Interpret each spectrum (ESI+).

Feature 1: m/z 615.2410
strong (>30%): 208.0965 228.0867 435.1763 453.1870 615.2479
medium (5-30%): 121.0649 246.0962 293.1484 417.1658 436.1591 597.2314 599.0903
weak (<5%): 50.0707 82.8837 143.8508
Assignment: Precursor loses H2O to 597.2314, C6H10O5 to 453.1870, C6H12O6 to 435.1763. Ranked ion formulas (unconfirmed): C31H34F3N4O6+ (score 0.79, explains 86%). If right, neutral C31H33F3N4O6, [M+H]+. Under C31H34F3N4O6+: assigned ions: 597.2314 C31H32F3N4O5+, 293.1484 C13H20F3N2O2+, 228.0867 C10H14NO5+, 208.0965 C11H14NO3+, 121.0649 C8H9O+. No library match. Eluted at 1.9 min.

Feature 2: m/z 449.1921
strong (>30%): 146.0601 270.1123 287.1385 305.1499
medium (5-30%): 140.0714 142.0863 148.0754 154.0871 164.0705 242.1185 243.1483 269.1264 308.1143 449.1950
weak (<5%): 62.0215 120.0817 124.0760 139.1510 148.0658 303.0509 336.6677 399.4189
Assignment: Tentative composition C22H29N2O8+. Confidence 0.51. Eluted at 2.0 min.
Annotated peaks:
  m/z 120.0817 C8H10N+
  m/z 124.0760 C7H10NO+
  m/z 140.0714 C7H10NO2+
  m/z 142.0863 C7H12NO2+
  m/z 146.0601 C9H8NO+
  m/z 148.0754 C9H10NO+
  m/z 154.0871 C8H12NO2+
  m/z 164.0705 C9H10NO2+
  m/z 242.1185 C15H16NO2+
  m/z 269.1264 C13H19NO5+•
  m/z 270.1123 C16H16NO3+ (C6H13NO5 lost)
  m/z 287.1385 C16H19N2O3+ (C6H10O5 lost)
  m/z 303.0509 C15H11O7+ (C7H18N2O lost)
  m/z 305.1499 C16H21N2O4+ (C6H8O4 lost)
  m/z 449.1950 C22H29N2O8+ (precursor)

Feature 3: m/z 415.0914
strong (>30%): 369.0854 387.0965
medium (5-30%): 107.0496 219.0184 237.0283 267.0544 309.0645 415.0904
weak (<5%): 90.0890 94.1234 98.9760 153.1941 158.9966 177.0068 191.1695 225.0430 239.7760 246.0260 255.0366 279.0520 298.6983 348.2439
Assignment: Precursor loses CO to 387.0965, CH2O2 to 369.0854. Ranked ion formulas (unconfirmed): C15H19N4O8S+ (score 0.60, explains 77%). If right, neutral C15H18N4O8S, [M+H]+. Under C15H19N4O8S+: peaks explained: 387.0965 C14H19N4O7S+, 369.0854 C14H17N4O6S+, 237.0283 C5H9N4O5S+, 225.0430 C7H13O6S+, 107.0496 C7H7O+. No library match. Eluted at 2.3 min.

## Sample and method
Source: Epiphyllum oxypetalum
Mass spectrometer: Orbitrap Fusion
Material: leaf
Setting: botanical garden, adult live plants
Title: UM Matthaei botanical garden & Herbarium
